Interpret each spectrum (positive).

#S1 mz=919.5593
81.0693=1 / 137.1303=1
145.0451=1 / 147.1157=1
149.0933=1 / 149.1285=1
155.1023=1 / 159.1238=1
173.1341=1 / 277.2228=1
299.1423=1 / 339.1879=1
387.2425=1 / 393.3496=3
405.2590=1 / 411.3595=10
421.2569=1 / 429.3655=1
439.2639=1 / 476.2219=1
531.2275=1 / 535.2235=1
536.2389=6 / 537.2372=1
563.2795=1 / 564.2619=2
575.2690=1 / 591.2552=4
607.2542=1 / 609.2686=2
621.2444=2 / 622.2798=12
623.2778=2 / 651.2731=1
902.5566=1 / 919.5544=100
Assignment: Fragments with one fitting formula: 147.1157 C11H15+, 81.0693 C6H9+. Formula: undetermined. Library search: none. It comes off at 17.4 min.

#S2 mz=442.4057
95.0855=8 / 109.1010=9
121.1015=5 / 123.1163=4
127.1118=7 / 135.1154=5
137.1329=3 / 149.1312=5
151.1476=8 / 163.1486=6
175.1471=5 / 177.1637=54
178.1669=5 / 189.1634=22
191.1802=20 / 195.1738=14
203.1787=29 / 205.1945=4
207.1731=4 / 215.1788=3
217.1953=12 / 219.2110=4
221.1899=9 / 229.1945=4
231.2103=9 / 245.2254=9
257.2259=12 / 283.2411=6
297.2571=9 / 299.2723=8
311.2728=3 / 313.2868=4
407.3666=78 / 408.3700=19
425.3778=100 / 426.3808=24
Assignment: Neutral losses: NH3 to 425.3778, H2O + NH3 to 407.3666. Fragments with one fitting formula: 151.1476 C11H19+, 109.1010 C8H13+, 95.0855 C7H11+. Formula: undetermined. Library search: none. It comes off at 17.3 min.

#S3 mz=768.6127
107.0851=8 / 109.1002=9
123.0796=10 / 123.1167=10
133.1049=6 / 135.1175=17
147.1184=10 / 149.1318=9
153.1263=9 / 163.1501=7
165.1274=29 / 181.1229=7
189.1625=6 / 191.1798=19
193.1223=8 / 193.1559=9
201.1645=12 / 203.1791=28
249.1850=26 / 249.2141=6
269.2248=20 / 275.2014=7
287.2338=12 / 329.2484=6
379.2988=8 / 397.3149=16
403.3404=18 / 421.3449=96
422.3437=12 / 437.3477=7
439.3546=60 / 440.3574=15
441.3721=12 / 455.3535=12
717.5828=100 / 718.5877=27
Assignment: Ion formula probably C48H82NO6+. Confidence 0.83. It comes off at 17.4 min.

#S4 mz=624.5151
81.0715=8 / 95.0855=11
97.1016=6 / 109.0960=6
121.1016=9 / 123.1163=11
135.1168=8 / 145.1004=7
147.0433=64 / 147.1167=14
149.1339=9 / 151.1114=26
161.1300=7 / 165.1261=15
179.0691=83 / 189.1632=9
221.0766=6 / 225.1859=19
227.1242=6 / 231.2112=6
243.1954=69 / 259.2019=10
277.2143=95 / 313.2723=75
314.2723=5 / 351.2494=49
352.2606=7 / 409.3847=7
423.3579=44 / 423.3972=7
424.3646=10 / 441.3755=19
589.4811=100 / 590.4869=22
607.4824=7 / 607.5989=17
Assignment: Fragments with one fitting formula: 151.1114 C10H15O+, 123.1163 C9H15+, 95.0855 C7H11+. Formula: undetermined. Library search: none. It comes off at 17.5 min.

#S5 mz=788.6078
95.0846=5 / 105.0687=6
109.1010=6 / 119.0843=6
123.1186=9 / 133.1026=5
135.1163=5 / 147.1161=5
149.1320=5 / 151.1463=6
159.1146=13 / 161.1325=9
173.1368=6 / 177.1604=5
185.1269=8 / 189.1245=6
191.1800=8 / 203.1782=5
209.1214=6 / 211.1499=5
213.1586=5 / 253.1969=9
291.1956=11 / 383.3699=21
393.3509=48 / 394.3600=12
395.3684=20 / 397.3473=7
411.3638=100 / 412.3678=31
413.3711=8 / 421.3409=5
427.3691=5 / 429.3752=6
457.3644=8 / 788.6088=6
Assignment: Fragments with one fitting formula: 119.0843 C9H11+, 109.1010 C8H13+, 105.0687 C8H9+. Formula: undetermined. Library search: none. It comes off at 17.2 min.

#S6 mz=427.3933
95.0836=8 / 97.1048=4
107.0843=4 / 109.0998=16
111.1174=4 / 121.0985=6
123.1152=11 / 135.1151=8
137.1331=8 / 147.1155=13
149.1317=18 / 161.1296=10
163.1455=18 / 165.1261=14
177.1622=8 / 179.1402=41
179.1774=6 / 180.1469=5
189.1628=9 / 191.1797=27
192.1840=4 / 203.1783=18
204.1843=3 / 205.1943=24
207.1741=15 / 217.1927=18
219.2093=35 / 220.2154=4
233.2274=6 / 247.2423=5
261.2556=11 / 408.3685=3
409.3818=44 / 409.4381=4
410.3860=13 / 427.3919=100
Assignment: Neutral losses: H2O to 409.3818. Ion C30H51O+, likely [M+H]+ of C30H50O; structure open. Confidence 0.86. It comes off at 17.5 min.

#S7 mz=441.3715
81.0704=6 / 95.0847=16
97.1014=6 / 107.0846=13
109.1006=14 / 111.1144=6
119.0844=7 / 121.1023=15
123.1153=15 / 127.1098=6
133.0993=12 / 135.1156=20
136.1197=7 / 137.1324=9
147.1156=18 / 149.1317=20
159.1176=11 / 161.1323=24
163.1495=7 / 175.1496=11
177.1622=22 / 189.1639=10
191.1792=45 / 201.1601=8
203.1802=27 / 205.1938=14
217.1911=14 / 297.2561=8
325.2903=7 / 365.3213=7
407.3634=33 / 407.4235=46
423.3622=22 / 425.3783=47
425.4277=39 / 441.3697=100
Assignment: Ion formula probably C30H49O2+. Possibly formed in the source. It comes off at 17.4 min.

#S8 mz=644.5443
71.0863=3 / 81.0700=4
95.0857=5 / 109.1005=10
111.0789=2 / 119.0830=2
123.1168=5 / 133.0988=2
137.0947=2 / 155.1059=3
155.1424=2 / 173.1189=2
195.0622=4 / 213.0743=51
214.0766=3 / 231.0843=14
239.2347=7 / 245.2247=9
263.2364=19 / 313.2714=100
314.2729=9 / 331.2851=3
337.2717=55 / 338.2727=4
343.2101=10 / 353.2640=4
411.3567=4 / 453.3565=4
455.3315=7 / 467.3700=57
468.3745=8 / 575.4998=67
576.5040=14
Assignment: Ion formula probably C37H74NO7+. It comes off at 17.5 min.

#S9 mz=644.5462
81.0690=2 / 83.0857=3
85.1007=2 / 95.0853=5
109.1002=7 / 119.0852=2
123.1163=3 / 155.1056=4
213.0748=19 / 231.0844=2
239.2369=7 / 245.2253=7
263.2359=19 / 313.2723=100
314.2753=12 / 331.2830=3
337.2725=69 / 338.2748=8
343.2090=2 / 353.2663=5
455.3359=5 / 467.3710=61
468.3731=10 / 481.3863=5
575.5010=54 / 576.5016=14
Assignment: Ion formula probably C37H74NO7+. It comes off at 17.5 min.

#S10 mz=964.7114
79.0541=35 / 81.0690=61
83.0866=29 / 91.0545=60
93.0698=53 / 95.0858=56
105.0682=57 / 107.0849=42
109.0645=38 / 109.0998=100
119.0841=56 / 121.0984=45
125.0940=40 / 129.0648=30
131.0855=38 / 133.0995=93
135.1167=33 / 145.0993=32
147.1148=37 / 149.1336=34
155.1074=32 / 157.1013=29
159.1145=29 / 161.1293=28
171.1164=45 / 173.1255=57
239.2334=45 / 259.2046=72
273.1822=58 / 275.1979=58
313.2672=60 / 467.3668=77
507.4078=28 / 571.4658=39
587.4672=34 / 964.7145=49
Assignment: Fragments with one fitting formula: 119.0841 C9H11+, 109.0998 C8H13+, 81.0690 C6H9+. Formula: undetermined. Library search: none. It comes off at 17.5 min.

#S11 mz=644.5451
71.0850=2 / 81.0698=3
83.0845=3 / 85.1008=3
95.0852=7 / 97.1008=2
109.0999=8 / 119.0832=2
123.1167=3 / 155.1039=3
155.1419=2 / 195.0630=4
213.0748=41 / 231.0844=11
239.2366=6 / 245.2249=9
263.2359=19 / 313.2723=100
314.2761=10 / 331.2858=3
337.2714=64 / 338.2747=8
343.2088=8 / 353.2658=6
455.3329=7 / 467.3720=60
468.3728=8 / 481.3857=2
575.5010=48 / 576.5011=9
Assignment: Ion formula probably C37H74NO7+. It comes off at 17.5 min.

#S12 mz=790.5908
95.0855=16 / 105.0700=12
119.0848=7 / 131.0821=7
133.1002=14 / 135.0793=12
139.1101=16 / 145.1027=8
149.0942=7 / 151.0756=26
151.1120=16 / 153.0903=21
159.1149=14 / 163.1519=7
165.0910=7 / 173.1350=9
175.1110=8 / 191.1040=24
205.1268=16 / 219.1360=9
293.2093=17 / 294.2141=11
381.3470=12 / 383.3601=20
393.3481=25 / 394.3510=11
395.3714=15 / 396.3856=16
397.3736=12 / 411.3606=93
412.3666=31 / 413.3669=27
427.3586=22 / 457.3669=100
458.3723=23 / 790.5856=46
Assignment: Ion formula probably C48H81NNaO6+. Another ion of the same compound would help confirm this. Confidence 0.58. It comes off at 17.4 min.

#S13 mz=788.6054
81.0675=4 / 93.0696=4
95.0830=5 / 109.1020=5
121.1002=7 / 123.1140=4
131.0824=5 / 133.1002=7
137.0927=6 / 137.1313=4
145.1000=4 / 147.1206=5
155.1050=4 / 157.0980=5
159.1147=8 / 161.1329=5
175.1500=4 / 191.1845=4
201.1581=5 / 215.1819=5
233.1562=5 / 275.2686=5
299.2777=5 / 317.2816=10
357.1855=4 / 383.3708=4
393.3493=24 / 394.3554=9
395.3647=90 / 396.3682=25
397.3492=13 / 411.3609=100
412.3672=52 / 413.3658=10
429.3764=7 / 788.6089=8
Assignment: Fragments with one fitting formula: 133.1002 C10H13+. Formula: undetermined. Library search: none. It comes off at 17.5 min.

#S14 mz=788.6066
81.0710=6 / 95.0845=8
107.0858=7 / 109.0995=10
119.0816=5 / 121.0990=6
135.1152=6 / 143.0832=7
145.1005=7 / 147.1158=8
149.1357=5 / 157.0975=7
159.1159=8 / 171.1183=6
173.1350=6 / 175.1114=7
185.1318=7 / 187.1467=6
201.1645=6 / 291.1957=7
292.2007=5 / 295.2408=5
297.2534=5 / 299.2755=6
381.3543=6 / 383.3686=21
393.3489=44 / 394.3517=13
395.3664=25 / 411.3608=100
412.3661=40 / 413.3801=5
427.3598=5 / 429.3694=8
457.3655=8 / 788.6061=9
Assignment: Fragments with one fitting formula: 159.1159 C12H15+, 147.1158 C11H15+, 95.0845 C7H11+. Formula: undetermined. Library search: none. It comes off at 17.2 min.

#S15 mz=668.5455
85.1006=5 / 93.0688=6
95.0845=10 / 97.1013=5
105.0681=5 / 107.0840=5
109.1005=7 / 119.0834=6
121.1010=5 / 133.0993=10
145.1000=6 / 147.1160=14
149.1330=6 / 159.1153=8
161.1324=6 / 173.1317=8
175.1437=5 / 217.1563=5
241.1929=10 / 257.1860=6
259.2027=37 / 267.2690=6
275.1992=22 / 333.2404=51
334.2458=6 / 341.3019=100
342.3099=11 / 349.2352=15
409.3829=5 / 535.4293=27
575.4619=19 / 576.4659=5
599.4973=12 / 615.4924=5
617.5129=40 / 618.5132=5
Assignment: Ion formula probably C39H74NO7+. It comes off at 17.4 min.

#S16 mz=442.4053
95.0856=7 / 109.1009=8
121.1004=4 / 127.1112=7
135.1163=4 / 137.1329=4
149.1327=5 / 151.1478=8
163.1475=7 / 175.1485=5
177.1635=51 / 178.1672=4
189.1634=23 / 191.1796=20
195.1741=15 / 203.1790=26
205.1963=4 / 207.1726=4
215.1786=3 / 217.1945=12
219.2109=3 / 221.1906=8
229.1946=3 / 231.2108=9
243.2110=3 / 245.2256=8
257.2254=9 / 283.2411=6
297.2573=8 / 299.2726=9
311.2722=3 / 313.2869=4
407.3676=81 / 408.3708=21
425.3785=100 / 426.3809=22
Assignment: Neutral losses: H2O + NH3 to 407.3676. Fragments with one fitting formula: 151.1478 C11H19+, 127.1112 C8H15O+, 109.1009 C8H13+. Formula: undetermined. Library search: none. It comes off at 17.3 min.

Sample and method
Organism: Euphorbia acanthothamnos
Mass spectrometer: maXis
Material: whole plant, pooled specimens
Method: LC-MS/MS reverse phase C18, ESI positive, qTOF maXis II
Extract: ethyl acetate then acetonitrile
Setting: botanical garden greenhouse
Project: Metabolomic profiles of 43 Euphorbia species
